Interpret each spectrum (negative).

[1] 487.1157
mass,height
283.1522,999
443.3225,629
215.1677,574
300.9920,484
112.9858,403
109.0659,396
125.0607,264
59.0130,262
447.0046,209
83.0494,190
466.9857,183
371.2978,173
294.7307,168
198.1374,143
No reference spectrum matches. No confident formula. The spectrum may be mixed. tR 7.4 min. CE 40.

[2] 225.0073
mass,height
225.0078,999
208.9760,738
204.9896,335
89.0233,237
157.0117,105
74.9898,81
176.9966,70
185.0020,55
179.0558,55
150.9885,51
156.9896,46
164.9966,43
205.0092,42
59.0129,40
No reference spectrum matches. No confident formula. The spectrum may be mixed. tR 7.1 min. CE 40.

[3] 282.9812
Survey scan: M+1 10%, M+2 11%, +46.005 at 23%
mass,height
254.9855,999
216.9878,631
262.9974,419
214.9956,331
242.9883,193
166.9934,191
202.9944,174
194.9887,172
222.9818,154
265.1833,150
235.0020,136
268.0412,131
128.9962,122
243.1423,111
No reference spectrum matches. No confident formula. Mass differences fit CO to 254.9855. tR 7.2 min. CE 40.

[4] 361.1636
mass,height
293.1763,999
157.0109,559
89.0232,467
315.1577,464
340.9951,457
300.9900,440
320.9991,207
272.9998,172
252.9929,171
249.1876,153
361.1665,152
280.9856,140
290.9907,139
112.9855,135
Tentative composition C18H26NaO6-. Another ion of the same compound would help confirm this. The spectrum may be mixed. tR 7.1 min. CE 40.

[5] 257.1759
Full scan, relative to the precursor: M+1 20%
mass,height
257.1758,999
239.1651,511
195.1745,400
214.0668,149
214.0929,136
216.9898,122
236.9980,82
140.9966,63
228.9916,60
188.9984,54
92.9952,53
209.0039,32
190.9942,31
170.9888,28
[M-H]- of C14H26O4; a weak lead is Tetradecanedioic acid, O=C(O)CCCCCCCCCCCCC(=O)O or something close to it. tR 7.0 min. CE 40.

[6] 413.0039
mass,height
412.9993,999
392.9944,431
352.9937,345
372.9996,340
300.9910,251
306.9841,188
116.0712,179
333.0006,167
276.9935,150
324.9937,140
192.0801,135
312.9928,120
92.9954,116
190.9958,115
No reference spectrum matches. No confident formula. Mass differences fit HF to 392.9944. The spectrum may be mixed. tR 7.1 min. CE 40.

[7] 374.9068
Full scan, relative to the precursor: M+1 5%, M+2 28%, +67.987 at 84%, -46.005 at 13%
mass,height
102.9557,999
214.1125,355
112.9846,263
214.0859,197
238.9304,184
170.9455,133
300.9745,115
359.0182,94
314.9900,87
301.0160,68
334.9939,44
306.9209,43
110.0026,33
Probably not a sample metabolite as such: salt cluster ion, C5H5O10ClNa5-. (p = 0.97). tR 7.6 min. CE 40.

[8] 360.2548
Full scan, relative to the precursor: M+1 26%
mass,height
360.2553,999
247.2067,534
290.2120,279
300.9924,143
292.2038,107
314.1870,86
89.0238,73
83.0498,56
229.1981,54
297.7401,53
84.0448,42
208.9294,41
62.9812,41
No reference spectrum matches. No confident formula. tR 7.6 min. CE 40.

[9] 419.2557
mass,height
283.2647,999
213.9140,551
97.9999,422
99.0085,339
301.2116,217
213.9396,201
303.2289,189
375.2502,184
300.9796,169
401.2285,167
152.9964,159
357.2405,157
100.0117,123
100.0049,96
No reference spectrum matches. No confident formula. The spectrum may be mixed. tR 7.5 min. CE 40.

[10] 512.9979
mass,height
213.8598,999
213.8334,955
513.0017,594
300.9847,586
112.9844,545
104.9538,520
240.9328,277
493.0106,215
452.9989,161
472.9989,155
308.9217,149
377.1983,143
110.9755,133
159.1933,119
Reads as inorganic or metal-containing ion. (p = 0.65) The spectrum may be mixed. tR 7.1 min. CE 40.

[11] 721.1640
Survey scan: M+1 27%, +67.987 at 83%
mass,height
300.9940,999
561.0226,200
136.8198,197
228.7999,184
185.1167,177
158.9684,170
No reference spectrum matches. Tentative formulas, best first: C24H39N2O19P2-, score 0.17. tR 7.2 min. CE 40.

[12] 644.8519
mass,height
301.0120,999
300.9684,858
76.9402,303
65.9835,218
Reads as inorganic or metal-containing ion. (p = 0.65) The spectrum may be mixed. tR 7.5 min. CE 40.

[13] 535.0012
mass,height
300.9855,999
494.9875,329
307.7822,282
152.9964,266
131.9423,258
Reads as inorganic or metal-containing ion. (p = 0.65) The spectrum may be mixed. tR 7.3 min. CE 40.

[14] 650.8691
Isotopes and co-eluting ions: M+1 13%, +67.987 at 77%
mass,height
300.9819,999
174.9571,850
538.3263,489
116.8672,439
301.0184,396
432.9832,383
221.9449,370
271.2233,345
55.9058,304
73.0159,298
Reads as inorganic or metal-containing ion. (p = 0.65). tR 7.3 min. CE 40.

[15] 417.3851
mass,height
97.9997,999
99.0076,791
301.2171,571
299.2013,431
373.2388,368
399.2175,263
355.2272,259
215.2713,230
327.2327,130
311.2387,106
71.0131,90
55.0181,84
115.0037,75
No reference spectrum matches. No confident formula. The spectrum may be mixed. tR 7.5 min. CE 40.

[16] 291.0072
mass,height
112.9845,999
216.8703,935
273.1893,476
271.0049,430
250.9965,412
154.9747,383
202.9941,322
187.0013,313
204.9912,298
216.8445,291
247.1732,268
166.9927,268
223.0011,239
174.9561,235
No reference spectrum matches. No confident formula. The spectrum may be mixed. tR 7.4 min. CE 40.

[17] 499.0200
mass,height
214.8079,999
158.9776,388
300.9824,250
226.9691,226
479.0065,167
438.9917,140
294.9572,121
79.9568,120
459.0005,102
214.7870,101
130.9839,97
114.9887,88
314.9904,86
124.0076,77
Reads as inorganic or metal-containing ion. (p = 0.65) The spectrum may be mixed. tR 7.1 min. CE 40.

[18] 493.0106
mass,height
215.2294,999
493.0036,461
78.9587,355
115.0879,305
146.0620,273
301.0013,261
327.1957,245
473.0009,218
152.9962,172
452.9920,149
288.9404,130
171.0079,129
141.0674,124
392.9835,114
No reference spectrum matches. No confident formula. The spectrum may be mixed. tR 7.1 min. CE 40.

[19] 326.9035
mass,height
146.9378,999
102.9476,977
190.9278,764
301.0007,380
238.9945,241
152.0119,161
Reads as inorganic or metal-containing ion. (p = 0.80) The spectrum may be mixed. tR 7.6 min. CE 40.

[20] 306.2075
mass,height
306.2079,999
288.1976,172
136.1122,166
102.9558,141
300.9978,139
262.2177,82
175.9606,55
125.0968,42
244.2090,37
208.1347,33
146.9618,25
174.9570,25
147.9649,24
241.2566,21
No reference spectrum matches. No confident formula. The spectrum may be mixed. tR 7.6 min. CE 40.

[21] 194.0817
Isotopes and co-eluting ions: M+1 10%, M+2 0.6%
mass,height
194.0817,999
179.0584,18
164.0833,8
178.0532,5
Tentative composition C10H12NO3-. (p = 0.66). tR 6.9 min. CE 40.
Peak formulas, by exact mass: 194.0817: C10H12NO3- precursor; 179.0584: C9H9NO3-•

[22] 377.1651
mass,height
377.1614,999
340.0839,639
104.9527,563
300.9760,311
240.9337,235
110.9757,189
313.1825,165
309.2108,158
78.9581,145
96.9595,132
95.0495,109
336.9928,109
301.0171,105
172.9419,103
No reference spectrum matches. No confident formula. The spectrum may be mixed. tR 7.5 min. CE 40.

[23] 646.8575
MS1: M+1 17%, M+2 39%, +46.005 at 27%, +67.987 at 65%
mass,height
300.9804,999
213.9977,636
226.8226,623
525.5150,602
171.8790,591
Reads as inorganic or metal-containing ion. (p = 0.65). tR 7.4 min. CE 40.

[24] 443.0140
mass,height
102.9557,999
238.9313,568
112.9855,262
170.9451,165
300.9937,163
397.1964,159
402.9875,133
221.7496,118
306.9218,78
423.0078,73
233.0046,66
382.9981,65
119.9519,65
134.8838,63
Reads as inorganic or metal-containing ion. (p = 0.80) The spectrum may be mixed. tR 7.3 min. CE 40.

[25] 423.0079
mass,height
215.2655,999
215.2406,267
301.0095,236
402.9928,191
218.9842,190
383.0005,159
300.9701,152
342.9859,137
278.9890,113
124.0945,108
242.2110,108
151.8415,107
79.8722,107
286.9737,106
Reads as inorganic or metal-containing ion. A better scan would help confirm this. (p = 0.78) The spectrum may be mixed. tR 7.4 min. CE 40.

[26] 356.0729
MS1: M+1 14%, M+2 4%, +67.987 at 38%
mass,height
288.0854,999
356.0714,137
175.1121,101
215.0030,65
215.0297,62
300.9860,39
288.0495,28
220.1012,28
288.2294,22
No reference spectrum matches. Tentative formulas, best first: C15H19NO5PS-, score 0.16. tR 7.2 min. CE 40.

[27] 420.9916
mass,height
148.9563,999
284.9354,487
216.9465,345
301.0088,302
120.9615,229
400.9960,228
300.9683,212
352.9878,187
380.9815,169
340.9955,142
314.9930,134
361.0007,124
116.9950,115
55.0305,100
Reads as inorganic or metal-containing ion. (p = 0.80) The spectrum may be mixed. tR 7.3 min. CE 40.

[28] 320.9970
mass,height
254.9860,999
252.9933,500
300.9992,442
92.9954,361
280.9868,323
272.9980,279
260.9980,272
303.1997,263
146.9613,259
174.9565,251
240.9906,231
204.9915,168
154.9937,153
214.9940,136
Reads as metal adduct ion. (p = 0.78) The spectrum may be mixed. tR 7.1 min. CE 40.

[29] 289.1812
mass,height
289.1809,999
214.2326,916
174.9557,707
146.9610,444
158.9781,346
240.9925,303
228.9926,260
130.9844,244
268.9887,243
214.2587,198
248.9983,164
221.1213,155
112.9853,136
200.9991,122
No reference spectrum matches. No confident formula. The spectrum may be mixed. tR 7.2 min. CE 40.

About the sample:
Species: Triticum aestivum
MS platform: Thermo Q Exactive HF-X Orbitrap
Method: negative polarity, C18
Material: grain
Extract: 80% methanol
Strain: Zhoumai 22
This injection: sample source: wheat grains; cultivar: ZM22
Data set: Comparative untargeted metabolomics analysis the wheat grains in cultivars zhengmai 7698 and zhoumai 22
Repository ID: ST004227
